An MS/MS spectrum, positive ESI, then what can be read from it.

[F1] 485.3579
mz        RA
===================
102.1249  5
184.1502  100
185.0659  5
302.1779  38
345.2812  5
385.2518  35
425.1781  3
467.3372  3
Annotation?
Ion formula probably C26H49N2O6+. This scan alone may not settle the call. Some main peaks are unassigned, so the spectrum may be mixed. RT = 3.5 min

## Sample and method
Species: Homo sapiens
Acquired on: LTQ Velos ETD
Clinical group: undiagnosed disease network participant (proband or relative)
Material: blood plasma
Method: LC-MS/MS lipidomics positive mode
Title: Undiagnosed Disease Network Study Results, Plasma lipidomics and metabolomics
